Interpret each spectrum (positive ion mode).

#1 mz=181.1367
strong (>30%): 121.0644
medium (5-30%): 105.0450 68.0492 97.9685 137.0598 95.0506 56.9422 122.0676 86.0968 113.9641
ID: No confident formula. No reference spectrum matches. Observed at 1.7 min.

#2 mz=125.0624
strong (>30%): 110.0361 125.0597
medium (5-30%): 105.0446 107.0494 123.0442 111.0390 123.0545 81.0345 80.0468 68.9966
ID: Neutral losses: H2O to 107.0494. No confident formula. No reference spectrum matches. Observed at 1.8 min.

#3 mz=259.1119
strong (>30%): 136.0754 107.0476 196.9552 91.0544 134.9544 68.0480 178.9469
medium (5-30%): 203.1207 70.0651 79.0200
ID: Fragments with one fitting formula: 91.0544 C7H7+, 70.0651 C4H8N+. No confident formula. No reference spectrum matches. Observed at 1.1 min.

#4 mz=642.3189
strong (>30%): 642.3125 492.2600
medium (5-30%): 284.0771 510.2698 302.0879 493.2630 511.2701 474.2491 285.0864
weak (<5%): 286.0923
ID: Tentative composition C31H48NO13+. Observed at 3.6 min.
Assigned peaks: 642.3125: precursor; 511.2701: C30H39O7+; 510.2698: C26H40NO9+; 492.2600: C26H38NO8+; 474.2491: C26H36NO7+; 302.0879: C12H16NO8+; 286.0923: C12H16NO7+; 284.0771: C12H14NO7+

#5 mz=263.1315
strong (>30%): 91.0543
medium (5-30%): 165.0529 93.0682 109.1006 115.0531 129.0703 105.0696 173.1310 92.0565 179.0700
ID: Ion C15H19O4+, likely [M+H]+ of C15H18O4; structure open. Observed at 3.0 min.
Assigned peaks: 179.0700: C10H11O3+; 173.1310: C13H17+; 129.0703: C10H9+; 115.0531: C9H7+; 109.1006: C8H13+; 105.0696: C8H9+; 91.0543: C7H7+

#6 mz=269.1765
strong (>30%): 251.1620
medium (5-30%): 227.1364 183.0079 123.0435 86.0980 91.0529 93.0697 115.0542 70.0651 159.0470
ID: Neutral losses: H2O to 251.1620. Fragments with one fitting formula: 93.0697 C7H9+, 70.0651 C4H8N+. No confident formula. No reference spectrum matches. Observed at 1.9 min.

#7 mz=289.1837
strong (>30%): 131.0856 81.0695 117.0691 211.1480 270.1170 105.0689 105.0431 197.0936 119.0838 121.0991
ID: Tentative composition C18H25O3+. Observed at 3.7 min.

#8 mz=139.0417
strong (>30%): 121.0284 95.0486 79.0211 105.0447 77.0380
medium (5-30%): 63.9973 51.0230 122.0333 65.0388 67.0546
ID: Ion C7H7O3+, likely [M+H]+ of C7H6O3; structure open. Observed at 1.6 min.
Assigned peaks: 121.0284: C7H5O2+; 95.0486: C6H7O+; 77.0380: C6H5+; 67.0546: C5H7+; 65.0388: C5H5+; 51.0230: C4H3+
Candidates for C7H6O3 [M+H]+, with the chance of each: 4-Hydroxybenzoic acid, O=C(O)c1ccc(O)cc1 0.20; other 0.80

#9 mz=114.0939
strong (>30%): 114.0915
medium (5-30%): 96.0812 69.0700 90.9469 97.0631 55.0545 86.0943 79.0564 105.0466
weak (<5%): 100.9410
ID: Neutral losses: H2O to 96.0812, H2O + NH3 to 79.0564. No confident formula. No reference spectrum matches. Observed at 1.8 min.

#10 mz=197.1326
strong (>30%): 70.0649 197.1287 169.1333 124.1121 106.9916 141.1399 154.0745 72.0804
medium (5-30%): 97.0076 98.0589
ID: No confident formula. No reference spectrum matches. Observed at 0.5 min.

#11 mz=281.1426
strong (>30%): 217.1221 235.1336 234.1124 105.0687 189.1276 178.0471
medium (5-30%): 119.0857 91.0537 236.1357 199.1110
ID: Tentative composition C15H21O5+. Observed at 3.3 min.
Assigned peaks: 235.1336: C14H19O3+; 217.1221: C14H17O2+; 199.1110: C14H15O+; 189.1276: C13H17O+; 119.0857: C9H11+; 105.0687: C8H9+; 91.0537: C7H7+

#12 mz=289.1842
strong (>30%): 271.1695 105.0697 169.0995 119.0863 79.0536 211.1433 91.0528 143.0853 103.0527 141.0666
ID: Tentative composition C18H25O3+. A better scan would help confirm this. Observed at 3.8 min.

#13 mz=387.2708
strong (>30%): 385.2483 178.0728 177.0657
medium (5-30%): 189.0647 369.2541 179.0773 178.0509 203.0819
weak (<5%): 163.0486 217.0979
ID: Ion C23H35N2O3+, likely [M+H]+ of C23H34N2O3; structure open. Observed at 5.2 min.

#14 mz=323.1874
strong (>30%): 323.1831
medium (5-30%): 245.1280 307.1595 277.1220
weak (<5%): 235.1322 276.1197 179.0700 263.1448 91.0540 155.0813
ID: Fragments with one fitting formula: 91.0540 C7H7+. No confident formula. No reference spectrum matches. Observed at 3.2 min.

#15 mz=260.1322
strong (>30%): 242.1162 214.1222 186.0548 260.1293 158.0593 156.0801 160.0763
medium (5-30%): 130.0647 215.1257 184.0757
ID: Ion C15H18NO3+, likely [M+H]+ of C15H17NO3; structure open. Observed at 3.3 min.
Assigned peaks: 260.1293: precursor; 242.1162: C15H16NO2+; 214.1222: C14H16NO+; 186.0548: C11H8NO2+; 184.0757: C12H10NO+; 160.0763: C10H10NO+; 158.0593: C10H8NO+; 156.0801: C11H10N+; 130.0647: C9H8N+

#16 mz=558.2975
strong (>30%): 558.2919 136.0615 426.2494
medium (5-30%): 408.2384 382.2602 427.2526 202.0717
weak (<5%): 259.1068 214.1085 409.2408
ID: Neutral losses: C5H8O4 to 426.2494, C6H8O6 to 382.2602. No confident formula. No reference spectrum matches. Observed at 4.5 min.

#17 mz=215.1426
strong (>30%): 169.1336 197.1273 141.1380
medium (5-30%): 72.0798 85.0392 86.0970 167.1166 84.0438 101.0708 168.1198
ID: Ion C10H19N2O3+, likely [M+H]+ of C10H18N2O3; structure open. A better scan would help confirm this. Observed at 1.2 min.
Assigned peaks: 197.1273: C10H17N2O2+; 169.1336: C9H17N2O+; 167.1166: C9H15N2O+; 141.1380: C8H17N2+; 101.0708: C4H9N2O+; 86.0970: C5H12N+; 85.0392: C3H5N2O+; 84.0438: C4H6NO+; 72.0798: C4H10N+
Candidates for C10H18N2O3 [M+H]+, with the chance of each: CC(C)CC1NC(=O)C(C(C)O)NC1=O 0.16; 3-butan-2-yl-6-(1-hydroxyethyl)piperazine-2,5-dione, CCC(C)C1NC(=O)C(C(C)O)NC1=O (in silico) 0.07; other 0.77

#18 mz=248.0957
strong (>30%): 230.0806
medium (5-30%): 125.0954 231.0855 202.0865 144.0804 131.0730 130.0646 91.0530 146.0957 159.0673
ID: Ion C13H14NO4+, likely [M+H]+ of C13H13NO4; structure open. Observed at 2.5 min.
Assigned peaks: 230.0806: C13H12NO3+; 202.0865: C12H12NO2+; 146.0957: C10H12N+; 144.0804: C10H10N+; 131.0730: C9H9N+•; 130.0646: C9H8N+; 91.0530: C7H7+

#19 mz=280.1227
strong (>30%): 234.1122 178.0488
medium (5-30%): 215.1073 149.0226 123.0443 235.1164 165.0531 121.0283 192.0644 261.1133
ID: Ion C14H18NO5+, likely [M+H]+ of C14H17NO5; structure open. A better scan would help confirm this. Observed at 3.2 min.
Assigned peaks: 234.1122: C13H16NO3+; 192.0644: C10H10NO3+; 178.0488: C9H8NO3+; 165.0531: C9H9O3+; 149.0226: C8H5O3+; 123.0443: C7H7O2+; 121.0283: C7H5O2+

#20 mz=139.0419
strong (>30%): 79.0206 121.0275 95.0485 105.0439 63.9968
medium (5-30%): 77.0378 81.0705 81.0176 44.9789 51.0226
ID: No confident formula. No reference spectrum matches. Observed at 1.5 min.

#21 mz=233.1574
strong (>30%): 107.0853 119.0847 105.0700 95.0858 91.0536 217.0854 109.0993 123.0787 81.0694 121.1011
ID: Tentative composition C15H21O2+. A better scan would help confirm this. Observed at 4.0 min.
Assigned peaks: 121.1011: C9H13+; 119.0847: C9H11+; 107.0853: C8H11+; 105.0700: C8H9+; 95.0858: C7H11+; 91.0536: C7H7+; 81.0694: C6H9+

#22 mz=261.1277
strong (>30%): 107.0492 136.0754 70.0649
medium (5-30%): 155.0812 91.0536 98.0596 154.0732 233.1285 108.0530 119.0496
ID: [M+H]+ of C14H16N2O3; probably cyclo(tyrosyl-prolyl), O=C1NC(Cc2ccc(O)cc2)C(=O)N2CCCC12 or a near isomer. Observed at 1.4 min.
Assigned peaks: 233.1285: C13H17N2O2+; 155.0812: C7H11N2O2+; 154.0732: C7H10N2O2+•; 136.0754: C8H10NO+; 119.0496: C8H7O+; 107.0492: C7H7O+; 98.0596: C5H8NO+; 91.0536: C7H7+; 70.0649: C4H8N+
Candidates for C14H16N2O3 [M+H]+, with the chance of each: cyclo(tyrosyl-prolyl), O=C1NC(Cc2ccc(O)cc2)C(=O)N2CCCC12 0.89; other 0.11

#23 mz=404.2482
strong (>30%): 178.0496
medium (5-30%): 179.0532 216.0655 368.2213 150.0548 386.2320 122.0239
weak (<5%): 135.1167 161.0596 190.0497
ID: Tentatively Chartarutine A, CC(=CCc1c(O)cc2c(c1O)CNC2=O)CCC=C(C)CCC(O)C(C)(C)O or a related isomer (C23H33NO5, [M+H]+). Observed at 4.6 min.
Assigned peaks: 386.2320: C23H32NO4+; 368.2213: C23H30NO3+; 216.0655: C12H10NO3+; 190.0497: C10H8NO3+; 178.0496: C9H8NO3+; 161.0596: C10H9O2+; 150.0548: C8H8NO2+; 135.1167: C10H15+; 122.0239: C6H4NO2+
Candidates for C23H33NO5 [M+H]+, with the chance of each: Chartarutine A, CC(=CCc1c(O)cc2c(c1O)CNC2=O)CCC=C(C)CCC(O)C(C)(C)O 0.14; CC(=CCCC1(C)Oc2c(c(O)cc3c2CNC3=O)CC1O)CCCC(C)(C)O 0.07; other 0.79

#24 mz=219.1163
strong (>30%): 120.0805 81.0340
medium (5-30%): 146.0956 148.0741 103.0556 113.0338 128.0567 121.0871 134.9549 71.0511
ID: Ion C12H15N2O2+, likely [M+H]+ of C12H14N2O2; structure open. A better scan would help confirm this. Observed at 1.8 min.
Assigned peaks: 146.0956: C10H12N+; 120.0805: C8H10N+; 113.0338: C4H5N2O2+; 81.0340: C5H5O+

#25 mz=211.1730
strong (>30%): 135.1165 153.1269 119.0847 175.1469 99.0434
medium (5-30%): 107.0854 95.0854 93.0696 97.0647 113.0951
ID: No confident formula. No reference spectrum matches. Observed at 1.9 min.

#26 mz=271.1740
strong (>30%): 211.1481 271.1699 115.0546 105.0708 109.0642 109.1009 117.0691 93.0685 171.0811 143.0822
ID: Fragments with one fitting formula: 109.1009 C8H13+. No confident formula. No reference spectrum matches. Observed at 4.0 min.

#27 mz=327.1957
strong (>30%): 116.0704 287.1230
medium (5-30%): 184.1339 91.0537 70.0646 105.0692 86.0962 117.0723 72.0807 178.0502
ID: Fragments with one fitting formula: 116.0704 C5H10NO2+, 105.0692 C8H9+, 91.0537 C7H7+, 86.0962 C5H12N+, 72.0807 C4H10N+, 70.0646 C4H8N+. No confident formula. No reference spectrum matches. Observed at 4.8 min.

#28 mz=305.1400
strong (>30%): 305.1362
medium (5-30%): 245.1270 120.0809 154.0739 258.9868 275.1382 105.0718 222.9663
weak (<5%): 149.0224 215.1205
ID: Fragments with one fitting formula: 120.0809 C8H10N+. No confident formula. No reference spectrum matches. Observed at 2.7 min.

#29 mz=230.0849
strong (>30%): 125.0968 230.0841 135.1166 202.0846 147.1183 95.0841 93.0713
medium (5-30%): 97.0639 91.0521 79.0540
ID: Fragments with one fitting formula: 135.1166 C10H15+, 125.0968 C8H13O+, 79.0540 C6H7+. No confident formula. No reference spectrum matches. Observed at 2.5 min.

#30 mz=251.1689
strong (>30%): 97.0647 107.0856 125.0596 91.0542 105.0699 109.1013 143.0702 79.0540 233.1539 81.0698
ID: No confident formula. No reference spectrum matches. Observed at 4.1 min.

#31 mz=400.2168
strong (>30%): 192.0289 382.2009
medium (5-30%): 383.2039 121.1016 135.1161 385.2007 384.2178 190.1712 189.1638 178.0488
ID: Ion C23H30NO5+, likely [M+H]+ of C23H29NO5; structure open. Observed at 5.3 min.
Assigned peaks: 382.2009: C23H28NO4+; 192.0289: C9H6NO4+; 190.1712: C14H22+•; 189.1638: C14H21+; 178.0488: C9H8NO3+; 135.1161: C10H15+; 121.1016: C9H13+
Candidates for C23H29NO5 [M+H]+, with the chance of each: Chartarlactam A, CC1CCC2C(C)(C)C(O)CCC2(C)C12Cc1c(O)cc3c(c1O2)C(=O)NC3=O 0.20; Spirodihydrobenzofuranlactam V, CC1CCC2C(C)(C)C(O)CCC2(C)C12Cc1c(cc3c(c1O)C(=O)N=C3O)O2 0.06; other 0.74

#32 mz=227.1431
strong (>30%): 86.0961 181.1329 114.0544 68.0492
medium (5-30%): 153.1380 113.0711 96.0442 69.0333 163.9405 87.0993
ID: Ion C11H19N2O3+, likely [M+H]+ of C11H18N2O3; structure open. Observed at 1.7 min.
Assigned peaks: 181.1329: C10H17N2O+; 153.1380: C9H17N2+; 114.0544: C5H8NO2+; 113.0711: C5H9N2O+; 96.0442: C5H6NO+; 86.0961: C5H12N+; 69.0333: C4H5O+; 68.0492: C4H6N+
Candidates for C11H18N2O3 [M+H]+, with the chance of each: CC(C)CC1NC(=O)C2C(O)CCN2C1=O 0.06; CCC(C)C1NC(=O)C2C(O)CCN2C1=O 0.06; CC(C)CC1N=C(O)C2CCC(O)N2C1=O 0.05; Staphyloamide A, CCC(C)C1NC(=O)C2(O)CCCN2C1=O 0.04; other 0.79

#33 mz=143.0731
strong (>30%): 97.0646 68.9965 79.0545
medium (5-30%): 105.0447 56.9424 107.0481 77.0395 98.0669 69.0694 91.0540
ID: Ion C7H11O3+, likely [M+H]+ of C7H10O3; structure open. Observed at 4.1 min.
Assigned peaks: 107.0481: C7H7O+; 97.0646: C6H9O+; 79.0545: C6H7+; 77.0395: C6H5+; 69.0694: C5H9+; 68.9965: C3HO2+

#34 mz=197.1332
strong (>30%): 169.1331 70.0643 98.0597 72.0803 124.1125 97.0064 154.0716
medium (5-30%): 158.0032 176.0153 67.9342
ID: No confident formula. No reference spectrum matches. Observed at 0.6 min.

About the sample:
Organism or sample type: Stachybotrys
Instrument: Xevo G2 Q-Tof
Title: Stachybotrys at
